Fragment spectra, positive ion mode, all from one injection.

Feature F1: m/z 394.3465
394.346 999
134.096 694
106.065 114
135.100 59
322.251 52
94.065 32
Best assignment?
[M+H]+ of C28H43N; best candidate, uncertain: DODPA, CC(C)(C)CC(C)(C)c1ccc(Nc2ccc(C(C)(C)CC(C)(C)C)cc2)cc1. Likely class: Benzene and substituted derivatives. Elutes at 22.1 min.
Candidates for C28H43N [M+H]+, with the chance of each: DODPA, CC(C)(C)CC(C)(C)c1ccc(Nc2ccc(C(C)(C)CC(C)(C)C)cc2)cc1, p=0.53 | CCCCCC(C)(C)c1ccc(Nc2ccc(C(C)(C)CCCCC)cc2)cc1, p=0.11 | CCCC(C)C(C)(C)c1ccc(Nc2ccc(C(C)(C)C(C)CCC)cc2)cc1, p=0.07 | CCC(C)(C)C(C)(C)c1ccc(Nc2ccc(C(C)(C)C(C)(C)CC)cc2)cc1, p=0.03 | something else, p=0.26
Fragment ions: 94.065 C6H8N+ | 106.065 C7H8N+ | 134.096 C9H12N+ | 322.251 C23H32N+ | 394.346 precursor

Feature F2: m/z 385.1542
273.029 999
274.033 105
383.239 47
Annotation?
Likely 2-Ethylhexyl diphenyl phosphate, CCCCC(CC)COP(=O)(Oc1ccccc1)Oc1ccccc1 (C20H27O4P, [M+Na]+). Likely class: Organic phosphoric acids and derivatives. Elutes at 17.7 min.
Candidates for C20H27O4P [M+Na]+, with the chance of each: 2-Ethylhexyl diphenyl phosphate, CCCCC(CC)COP(=O)(Oc1ccccc1)Oc1ccccc1, p=0.71 | octyl diphenyl phosphate, CCCCCCCCOP(=O)(Oc1ccccc1)Oc1ccccc1, p=0.03 | something else, p=0.26
Fragment ions: 273.029 C12H11NaO4P+

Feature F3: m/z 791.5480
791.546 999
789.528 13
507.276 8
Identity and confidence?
Tentative composition C40H80NaO13+. Another ion of the same compound would help confirm this. Elutes at 21.2 min.

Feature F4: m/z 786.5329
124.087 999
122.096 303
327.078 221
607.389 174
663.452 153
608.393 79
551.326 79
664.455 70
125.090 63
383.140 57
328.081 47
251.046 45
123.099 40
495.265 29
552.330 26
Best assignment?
Fragments with one fitting formula: 124.087 C6H10N3+, 122.096 C8H12N+. Elutes at 24.1 min.

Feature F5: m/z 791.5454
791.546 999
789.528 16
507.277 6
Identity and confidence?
Tentative composition C40H80NaO13+. Another ion of the same compound would help confirm this. Elutes at 21.1 min.

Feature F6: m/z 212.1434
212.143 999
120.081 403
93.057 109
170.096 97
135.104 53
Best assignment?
[M+H]+ of C15H17N; best candidate, uncertain: N-phenyl-4-propan-2-ylaniline, CC(C)c1ccc(Nc2ccccc2)cc1. Likely class: Benzene and substituted derivatives. Elutes at 16.3 min.
Candidates for C15H17N [M+H]+, with the chance of each: N-phenyl-4-propan-2-ylaniline, CC(C)c1ccc(Nc2ccccc2)cc1, p=0.67 | something else, p=0.33
Fragment ions: 93.057 C6H7N+• | 120.081 C8H10N+ | 135.104 C9H13N+• | 170.096 C12H12N+ | 212.143 precursor

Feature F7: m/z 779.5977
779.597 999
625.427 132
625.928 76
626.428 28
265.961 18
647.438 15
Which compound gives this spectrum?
Tentative composition C44H84NaO9+. A better scan would help confirm this. Elutes at 24.7 min.

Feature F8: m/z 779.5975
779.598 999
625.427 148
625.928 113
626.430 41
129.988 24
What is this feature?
Tentative composition C44H84NaO9+. A better scan would help confirm this. Elutes at 24.6 min.
Fragment ions: 625.427 C33H62NaO9+ | 779.598 precursor

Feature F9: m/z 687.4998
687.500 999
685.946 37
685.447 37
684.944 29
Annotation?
Likely inorganic or metal-containing ion. Elutes at 22.3 min.

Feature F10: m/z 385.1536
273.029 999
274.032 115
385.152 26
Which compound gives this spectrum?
Likely 2-Ethylhexyl diphenyl phosphate, CCCCC(CC)COP(=O)(Oc1ccccc1)Oc1ccccc1 (C20H27O4P, [M+Na]+). Elutes at 17.8 min.
Candidates for C20H27O4P [M+Na]+, with the chance of each: 2-Ethylhexyl diphenyl phosphate, CCCCC(CC)COP(=O)(Oc1ccccc1)Oc1ccccc1, p=0.80 | something else, p=0.20
Fragment ions: 273.029 C12H11NaO4P+ | 385.152 precursor

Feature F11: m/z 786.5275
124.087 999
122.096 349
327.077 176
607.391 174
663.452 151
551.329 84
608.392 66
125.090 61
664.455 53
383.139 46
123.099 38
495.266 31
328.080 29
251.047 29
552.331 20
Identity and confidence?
Fragments with one fitting formula: 124.087 C6H10N3+, 122.096 C8H12N+. Elutes at 24.2 min.

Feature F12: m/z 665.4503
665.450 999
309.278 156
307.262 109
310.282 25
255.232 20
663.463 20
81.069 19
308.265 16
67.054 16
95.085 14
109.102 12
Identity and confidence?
Fragments with one fitting formula: 109.102 C8H13+, 95.085 C7H11+, 67.054 C5H7+. Elutes at 24.9 min.

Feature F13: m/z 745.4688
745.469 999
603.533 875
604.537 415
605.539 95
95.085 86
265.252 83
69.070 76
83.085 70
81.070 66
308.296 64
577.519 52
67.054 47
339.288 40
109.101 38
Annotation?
Fragments with one fitting formula: 95.085 C7H11+, 83.085 C6H11+, 81.070 C6H9+, 69.070 C5H9+, 67.054 C5H7+. Elutes at 18.0 min.

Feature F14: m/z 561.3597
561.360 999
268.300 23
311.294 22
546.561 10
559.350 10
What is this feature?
Tentative composition C37H45N4O+. Elutes at 21.4 min.

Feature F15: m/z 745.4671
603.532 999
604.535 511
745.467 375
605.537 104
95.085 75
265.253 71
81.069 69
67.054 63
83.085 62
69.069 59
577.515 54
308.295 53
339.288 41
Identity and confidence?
Fragments with one fitting formula: 95.085 C7H11+, 83.085 C6H11+, 81.069 C6H9+, 69.069 C5H9+, 67.054 C5H7+. Elutes at 18.0 min.

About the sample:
Organisms in the study include: Alphaproteobacteria, Gammaproteobacteria, Epsilonproteobacteria, Rubrobacteridae
Instrument: maXis
Material: bacterial cells
Method: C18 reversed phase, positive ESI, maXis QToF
Extract: acetone extract of biomass
Data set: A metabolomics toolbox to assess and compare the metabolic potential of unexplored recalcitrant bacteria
